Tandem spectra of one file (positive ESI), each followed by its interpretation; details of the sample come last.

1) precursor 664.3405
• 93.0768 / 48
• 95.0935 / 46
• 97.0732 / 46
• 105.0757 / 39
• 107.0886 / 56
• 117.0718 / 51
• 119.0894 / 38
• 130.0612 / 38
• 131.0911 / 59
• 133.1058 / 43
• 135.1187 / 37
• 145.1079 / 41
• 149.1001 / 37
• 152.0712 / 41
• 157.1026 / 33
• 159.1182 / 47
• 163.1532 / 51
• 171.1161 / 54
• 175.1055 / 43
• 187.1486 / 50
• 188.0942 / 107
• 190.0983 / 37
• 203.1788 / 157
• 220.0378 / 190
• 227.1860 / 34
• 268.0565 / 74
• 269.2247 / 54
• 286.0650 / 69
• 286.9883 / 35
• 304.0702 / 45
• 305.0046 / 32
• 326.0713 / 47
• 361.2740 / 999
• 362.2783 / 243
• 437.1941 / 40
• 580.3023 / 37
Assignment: Ion C31H55NO12P+, likely [M+H]+ of C31H54NO12P; structure open. Retention 6.1 min.
Candidates for C31H54NO12P [M+H]+, with the chance of each: CCCCCC=CCC=CCC=CCC=CCCCC(=O)OC(CO)COP(=O)(O)OCCNCC1(O)OCC(O)C(O)C1O (in silico) (15%); CCCCCC=CCC=CCC=CCC=CCCCC(=O)OCC(O)COP(=O)(O)OCCNCC1(O)OCC(O)C(O)C1O (in silico) (5%); not listed (80%)
Peak assignments: 152.0712 = C8H10NO2+; 159.1182 = C12H15+; 171.1161 = C13H15+; 187.1486 = C14H19+; 203.1788 = C15H23+; 220.0378 = C7H11NO5P+; 268.0565 = C8H15NO7P+; 361.2740 = C23H37O3+

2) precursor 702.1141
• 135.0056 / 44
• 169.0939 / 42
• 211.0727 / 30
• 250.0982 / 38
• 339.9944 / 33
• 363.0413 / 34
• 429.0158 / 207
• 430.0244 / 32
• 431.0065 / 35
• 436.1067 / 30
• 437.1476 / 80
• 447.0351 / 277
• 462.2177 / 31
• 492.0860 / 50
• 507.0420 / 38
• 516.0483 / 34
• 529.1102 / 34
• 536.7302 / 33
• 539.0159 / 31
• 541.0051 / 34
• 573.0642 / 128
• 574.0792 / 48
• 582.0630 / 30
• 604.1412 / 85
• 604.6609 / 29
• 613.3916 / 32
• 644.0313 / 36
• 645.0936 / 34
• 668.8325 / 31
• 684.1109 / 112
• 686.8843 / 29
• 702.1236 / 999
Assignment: Neutral losses: H2O to 684.1109, H3PO4 to 604.1412. Retention 2.4 min.

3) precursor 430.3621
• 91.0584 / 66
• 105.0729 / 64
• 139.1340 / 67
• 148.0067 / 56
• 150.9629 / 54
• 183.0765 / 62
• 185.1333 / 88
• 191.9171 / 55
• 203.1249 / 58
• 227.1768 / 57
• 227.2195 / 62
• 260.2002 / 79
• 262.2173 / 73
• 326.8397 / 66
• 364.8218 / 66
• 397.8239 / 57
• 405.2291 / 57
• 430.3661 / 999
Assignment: Ion formula probably C28H48NO2+. A better scan would help confirm this. Retention 4.8 min.

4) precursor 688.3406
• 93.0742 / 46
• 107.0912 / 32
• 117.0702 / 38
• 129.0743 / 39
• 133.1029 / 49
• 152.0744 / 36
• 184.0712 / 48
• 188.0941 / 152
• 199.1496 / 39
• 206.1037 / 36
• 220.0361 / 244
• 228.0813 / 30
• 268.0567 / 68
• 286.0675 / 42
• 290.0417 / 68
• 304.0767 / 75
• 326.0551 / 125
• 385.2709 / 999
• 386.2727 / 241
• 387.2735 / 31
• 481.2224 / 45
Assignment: Ion formula probably C33H55NO12P+. Retention 6.1 min.
Candidates for C33H54NO12P [M+H]+, with the chance of each: CCC=CCC=CCC=CCC=CCC=CCC=CCCC(=O)OC(CO)COP(=O)(O)OCCNCC1(O)OCC(O)C(O)C1O (33%); CCC=CCC=CCC=CCC=CCC=CCC=CCCC(=O)OCC(O)COP(=O)(O)OCCNCC1(O)OCC(O)C(O)C1O (14%); not listed (53%)
Peak assignments: 220.0361 = C7H11NO5P+; 268.0567 = C8H15NO7P+; 290.0417 = C10H13NO7P+; 326.0551 = C14H15O7P+•; 385.2709 = C18H42O6P+; 481.2224 = C21H38O10P+

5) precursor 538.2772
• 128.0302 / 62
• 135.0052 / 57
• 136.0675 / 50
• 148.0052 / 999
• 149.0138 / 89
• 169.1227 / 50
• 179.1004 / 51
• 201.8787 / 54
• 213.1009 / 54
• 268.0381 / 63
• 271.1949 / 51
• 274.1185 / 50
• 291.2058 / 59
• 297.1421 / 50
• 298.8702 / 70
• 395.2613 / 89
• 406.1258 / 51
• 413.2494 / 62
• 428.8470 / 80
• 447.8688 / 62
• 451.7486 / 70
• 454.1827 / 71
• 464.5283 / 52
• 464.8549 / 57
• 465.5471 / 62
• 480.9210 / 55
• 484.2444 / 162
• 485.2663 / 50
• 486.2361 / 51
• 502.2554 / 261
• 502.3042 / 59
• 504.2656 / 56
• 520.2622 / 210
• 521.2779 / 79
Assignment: Ion C26H45NNaO7S+, likely [M+Na]+ of C26H45NO7S; structure open. Class: Steroids and steroid derivatives. Retention 4.2 min.
Peak assignments: 135.0052 = C5H4NaO3+; 148.0052 = C2H7NNaO3S+; 169.1227 = C10H17O2+

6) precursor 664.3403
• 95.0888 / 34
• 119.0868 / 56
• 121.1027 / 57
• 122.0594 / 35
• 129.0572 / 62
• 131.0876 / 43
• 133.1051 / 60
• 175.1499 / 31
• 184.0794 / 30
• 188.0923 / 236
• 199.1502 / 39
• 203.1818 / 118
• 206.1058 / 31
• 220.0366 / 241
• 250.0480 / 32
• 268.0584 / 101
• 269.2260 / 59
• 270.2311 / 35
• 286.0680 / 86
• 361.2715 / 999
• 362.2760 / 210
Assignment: Ion C31H55NO12P+, likely [M+H]+ of C31H54NO12P; structure open. Retention 6.1 min.
Candidates for C31H54NO12P [M+H]+, with the chance of each: CCCCCC=CCC=CCC=CCC=CCCCC(=O)OC(CO)COP(=O)(O)OCCNCC1(O)OCC(O)C(O)C1O (in silico) (15%); CCCCCC=CCC=CCC=CCC=CCCCC(=O)OCC(O)COP(=O)(O)OCCNCC1(O)OCC(O)C(O)C1O (in silico) (5%); not listed (80%)
Peak assignments: 119.0868 = C9H11+; 188.0923 = C8H14NO4+; 220.0366 = C7H11NO5P+; 268.0584 = C8H15NO7P+; 269.2260 = C20H29+; 286.0680 = C8H17NO8P+; 361.2715 = C23H37O3+

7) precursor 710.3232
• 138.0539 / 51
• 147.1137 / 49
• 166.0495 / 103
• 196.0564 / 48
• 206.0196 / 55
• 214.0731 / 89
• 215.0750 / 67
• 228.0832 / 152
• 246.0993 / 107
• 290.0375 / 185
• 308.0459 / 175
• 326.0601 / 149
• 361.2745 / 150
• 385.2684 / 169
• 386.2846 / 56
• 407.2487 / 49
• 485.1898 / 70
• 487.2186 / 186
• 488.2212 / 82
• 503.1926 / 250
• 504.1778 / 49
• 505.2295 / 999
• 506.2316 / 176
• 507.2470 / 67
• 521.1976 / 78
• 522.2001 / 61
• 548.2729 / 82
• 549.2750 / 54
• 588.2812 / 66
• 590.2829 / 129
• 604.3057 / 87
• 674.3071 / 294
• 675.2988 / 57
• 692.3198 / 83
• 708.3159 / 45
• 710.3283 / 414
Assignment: Ion formula probably C33H54NNaO12P+. This ion alone may not settle the call. Retention 6.2 min.
Peak assignments: 166.0495 = C8H8NO3+; 206.0196 = C4H10NNaO5P+; 215.0750 = C6H15O8+; 228.0832 = C8H15NNaO5+; 504.1778 = C23H32NNaO8P+; 507.2470 = C25H41NaO7P+; 692.3198 = C33H52NNaO11P+ loss of H2O; 710.3283 = C33H54NNaO12P+ (precursor)

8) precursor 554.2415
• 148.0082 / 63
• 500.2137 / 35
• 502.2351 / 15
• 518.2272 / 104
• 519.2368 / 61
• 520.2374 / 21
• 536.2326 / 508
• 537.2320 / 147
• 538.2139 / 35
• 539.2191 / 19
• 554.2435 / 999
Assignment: Ranked ion formulas (unconfirmed): C27H42NO7P2+ 0.89. If right, neutral C27H41NO7P2, [M+H]+. Assuming C27H42NO7P2+: main product ions: 538.2139 C26H38NO7P2+, 536.2326 C27H40NO6P2+, 500.2137 C27H36NO4P2+. Neutral losses: H2O to 536.2326, 2 H2O to 518.2272. Retention 4.4 min.

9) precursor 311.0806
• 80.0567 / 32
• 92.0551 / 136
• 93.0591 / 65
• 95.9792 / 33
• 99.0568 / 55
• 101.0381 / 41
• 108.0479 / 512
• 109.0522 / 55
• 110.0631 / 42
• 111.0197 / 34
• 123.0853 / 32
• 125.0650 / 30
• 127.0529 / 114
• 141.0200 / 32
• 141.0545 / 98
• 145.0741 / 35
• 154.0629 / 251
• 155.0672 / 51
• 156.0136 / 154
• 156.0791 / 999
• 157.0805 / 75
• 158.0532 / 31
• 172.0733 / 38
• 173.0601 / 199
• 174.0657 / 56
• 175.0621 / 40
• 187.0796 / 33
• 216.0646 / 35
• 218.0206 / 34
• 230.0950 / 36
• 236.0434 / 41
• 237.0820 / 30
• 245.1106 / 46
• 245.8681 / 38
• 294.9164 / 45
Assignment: [M+H]+ of C12H14N4O4S, probably Sulfadimethoxine, COc1cc(NS(=O)(=O)c2ccc(N)cc2)nc(OC)n1. Class: Benzene and substituted derivatives. Retention 4.3 min.
Candidates for C12H14N4O4S [M+H]+, with the chance of each: Sulfadimethoxine, COc1cc(NS(=O)(=O)c2ccc(N)cc2)nc(OC)n1 (78%); Sulfadoxine, COc1ncnc(NS(=O)(=O)c2ccc(N)cc2)c1OC (8%); sulphamoprine, COc1cc(OC)nc(NS(=O)(=O)c2ccc(N)cc2)n1 (7%); not listed (7%)
Peak assignments: 101.0381 = C8H5+; 108.0479 = C3H10NOS+; 141.0545 = C7H9O3+; 154.0629 = C8H10O3+•

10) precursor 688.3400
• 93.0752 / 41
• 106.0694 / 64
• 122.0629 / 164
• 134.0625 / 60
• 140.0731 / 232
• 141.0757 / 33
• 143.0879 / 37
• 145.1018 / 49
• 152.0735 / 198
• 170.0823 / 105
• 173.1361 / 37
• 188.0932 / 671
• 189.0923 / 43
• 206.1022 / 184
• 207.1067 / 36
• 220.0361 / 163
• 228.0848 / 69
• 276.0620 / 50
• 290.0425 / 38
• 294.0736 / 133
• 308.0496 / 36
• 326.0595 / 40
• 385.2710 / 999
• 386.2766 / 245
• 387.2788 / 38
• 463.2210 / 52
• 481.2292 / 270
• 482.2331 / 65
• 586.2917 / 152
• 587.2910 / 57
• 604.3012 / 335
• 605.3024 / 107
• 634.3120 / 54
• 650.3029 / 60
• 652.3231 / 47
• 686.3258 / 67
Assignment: [M+H]+ of C33H54NO12P; a weak lead is CCC=CCC=CCC=CCC=CCC=CCC=CCCC(=O)OC(CO)COP(=O)(O)OCCNCC1(O)OCC(O)C(O)C1O or something close to it. Retention 6.2 min.
Candidates for C33H54NO12P [M+H]+, with the chance of each: CCC=CCC=CCC=CCC=CCC=CCC=CCCC(=O)OC(CO)COP(=O)(O)OCCNCC1(O)OCC(O)C(O)C1O (37%); CCC=CCC=CCC=CCC=CCC=CCC=CCCC(=O)OCC(O)COP(=O)(O)OCCNCC1(O)OCC(O)C(O)C1O (33%); not listed (30%)
Peak assignments: 145.1018 = C11H13+; 170.0823 = C8H12NO3+; 188.0932 = C8H14NO4+; 189.0923 = C12H13O2+; 206.1022 = C8H16NO5+; 220.0361 = C7H11NO5P+; 276.0620 = C10H15NO6P+; 294.0736 = C10H17NO7P+; 385.2710 = C18H42O6P+; 586.2917 = C32H45NO7P+; 652.3231 = C33H51NO10P+ loss of 2 H2O

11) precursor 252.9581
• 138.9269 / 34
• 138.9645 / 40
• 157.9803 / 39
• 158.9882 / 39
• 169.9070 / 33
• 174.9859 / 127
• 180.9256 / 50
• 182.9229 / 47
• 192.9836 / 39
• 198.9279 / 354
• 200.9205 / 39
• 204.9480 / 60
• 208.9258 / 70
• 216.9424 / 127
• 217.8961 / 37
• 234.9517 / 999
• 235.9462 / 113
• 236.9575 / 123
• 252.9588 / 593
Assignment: Reads as inorganic or metal-containing ion. Retention 2.0 min.

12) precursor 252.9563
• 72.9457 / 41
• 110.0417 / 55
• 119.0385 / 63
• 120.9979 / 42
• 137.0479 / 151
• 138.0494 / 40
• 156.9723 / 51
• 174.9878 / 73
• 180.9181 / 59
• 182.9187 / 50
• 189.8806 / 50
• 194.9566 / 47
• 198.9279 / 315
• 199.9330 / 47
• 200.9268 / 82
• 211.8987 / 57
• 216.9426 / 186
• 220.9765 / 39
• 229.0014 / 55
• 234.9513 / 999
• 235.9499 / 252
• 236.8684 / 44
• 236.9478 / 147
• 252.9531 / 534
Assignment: Reads as inorganic or metal-containing ion. Retention 1.5 min.

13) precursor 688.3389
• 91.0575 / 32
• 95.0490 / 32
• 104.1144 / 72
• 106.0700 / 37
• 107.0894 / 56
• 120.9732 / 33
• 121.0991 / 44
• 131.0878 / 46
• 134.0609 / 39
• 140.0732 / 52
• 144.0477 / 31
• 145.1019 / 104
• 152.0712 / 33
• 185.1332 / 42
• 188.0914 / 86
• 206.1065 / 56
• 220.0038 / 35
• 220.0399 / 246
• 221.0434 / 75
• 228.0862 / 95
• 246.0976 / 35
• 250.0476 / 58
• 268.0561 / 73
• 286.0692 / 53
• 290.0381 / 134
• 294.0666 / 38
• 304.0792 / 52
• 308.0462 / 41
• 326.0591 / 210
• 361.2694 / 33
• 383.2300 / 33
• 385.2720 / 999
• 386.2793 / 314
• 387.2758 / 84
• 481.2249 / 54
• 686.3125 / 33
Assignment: Ion C33H55NO12P+, likely [M+H]+ of C33H54NO12P; structure open. A better scan would help confirm this. Retention 6.2 min.
Candidates for C33H54NO12P [M+H]+, with the chance of each: CCC=CCC=CCC=CCC=CCC=CCC=CCCC(=O)OC(CO)COP(=O)(O)OCCNCC1(O)OCC(O)C(O)C1O (27%); CCC=CCC=CCC=CCC=CCC=CCC=CCCC(=O)OCC(O)COP(=O)(O)OCCNCC1(O)OCC(O)C(O)C1O (24%); not listed (49%)
Peak assignments: 145.1019 = C11H13+; 185.1332 = C14H17+; 188.0914 = C8H14NO4+; 228.0862 = C10H14NO5+; 250.0476 = C8H13NO6P+; 286.0692 = C8H17NO8P+; 304.0792 = C8H19NO9P+; 308.0462 = C17H11NO3P+; 386.2793 = C25H38O3+•

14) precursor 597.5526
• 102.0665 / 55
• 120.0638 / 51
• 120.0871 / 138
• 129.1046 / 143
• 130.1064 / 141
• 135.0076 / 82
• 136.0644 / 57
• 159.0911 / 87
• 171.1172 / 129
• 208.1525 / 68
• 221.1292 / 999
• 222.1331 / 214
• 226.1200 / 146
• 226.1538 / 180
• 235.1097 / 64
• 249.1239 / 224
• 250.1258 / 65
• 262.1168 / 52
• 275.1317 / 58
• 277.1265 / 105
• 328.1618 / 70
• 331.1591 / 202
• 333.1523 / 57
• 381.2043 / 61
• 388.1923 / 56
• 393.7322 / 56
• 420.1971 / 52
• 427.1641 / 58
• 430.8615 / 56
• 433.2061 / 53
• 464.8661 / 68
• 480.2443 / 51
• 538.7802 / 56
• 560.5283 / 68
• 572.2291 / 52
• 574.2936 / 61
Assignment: Ranked ion formulas (unconfirmed): C36H73N2O4+ 0.16. Low-mass fragments fit 171.1172 C13H15+. Retention 4.0 min.

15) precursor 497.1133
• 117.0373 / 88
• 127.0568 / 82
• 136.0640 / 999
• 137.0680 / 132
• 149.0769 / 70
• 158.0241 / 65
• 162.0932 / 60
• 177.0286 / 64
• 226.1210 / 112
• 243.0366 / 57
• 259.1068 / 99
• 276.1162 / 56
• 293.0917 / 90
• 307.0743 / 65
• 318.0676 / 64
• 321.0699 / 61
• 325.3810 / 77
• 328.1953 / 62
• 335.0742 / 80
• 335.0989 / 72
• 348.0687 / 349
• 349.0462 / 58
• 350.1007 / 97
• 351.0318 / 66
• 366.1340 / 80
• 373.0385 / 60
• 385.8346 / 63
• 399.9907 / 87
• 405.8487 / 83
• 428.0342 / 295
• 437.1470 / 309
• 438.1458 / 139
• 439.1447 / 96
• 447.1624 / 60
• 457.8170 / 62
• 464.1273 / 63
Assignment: Ion formula probably C18H22N6O9P+. Retention 2.5 min.
Candidates for C18H21N6O9P [M+H]+, with the chance of each: 2-Amino-3-hydroxy-4-methylbenzoyl-AMP, Cc1ccc(C(=O)OP(=O)(O)OCC2OC(n3cnc4c(N)ncnc43)C(O)C2O)c(N)c1O (40%); not listed (60%)
Peak assignments: 348.0687 = C10H15N5O7P+; 366.1340 = C15H21N5O4P+

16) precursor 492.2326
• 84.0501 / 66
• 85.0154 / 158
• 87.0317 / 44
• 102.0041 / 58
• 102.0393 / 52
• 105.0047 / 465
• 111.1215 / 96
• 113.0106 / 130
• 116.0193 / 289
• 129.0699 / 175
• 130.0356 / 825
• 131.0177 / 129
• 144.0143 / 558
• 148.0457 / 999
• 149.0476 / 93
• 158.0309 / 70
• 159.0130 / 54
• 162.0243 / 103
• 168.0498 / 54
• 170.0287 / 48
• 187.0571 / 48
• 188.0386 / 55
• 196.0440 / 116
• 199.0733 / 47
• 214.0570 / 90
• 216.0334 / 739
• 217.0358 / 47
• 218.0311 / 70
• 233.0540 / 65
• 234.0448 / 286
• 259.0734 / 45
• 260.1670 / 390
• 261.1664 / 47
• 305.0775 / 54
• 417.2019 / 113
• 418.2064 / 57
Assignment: Ion C21H38N3O8S+, likely [M+H]+ of C21H37N3O8S; structure open. Class: Carboxylic acids and derivatives. Retention 4.9 min.
Candidates for C21H37N3O8S [M+H]+, with the chance of each: CCCCCCCCOC(=O)CCSCC(NC(=O)CCC(N)C(=O)O)C(=O)NCC(=O)O (in silico) (11%); CCCCC(CC)COC(=O)CCSCC(NC(=O)CCC(N)C(=O)O)C(=O)NCC(=O)O (in silico) (6%); not listed (83%)
Peak assignments: 113.0106 = C4H3NO3+•; 129.0699 = C10H9+; 144.0143 = CH6NO7+; 158.0309 = C2H8NO7+; 159.0130 = C2H7O8+; 162.0243 = C8H6N2S+•; 168.0498 = C4H10NO6+; 170.0287 = C3H8NO7+; 188.0386 = C7H10NO3S+; 214.0570 = C5H12NO8+; 216.0334 = C8H10NO4S+; 218.0311 = C7H8NO7+; 234.0448 = C8H12NO5S+; 260.1670 = C13H26NO2S+; 261.1664 = C17H25S+

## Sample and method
Species: Mus musculus
Mass spectrometer: maXis 4G
Treatment: PLT bile acid gavage
Material: liver
Extract: methanol-water (7:3)
Dataset: Bile acids gavage experiment
Tags: bile acids, mice
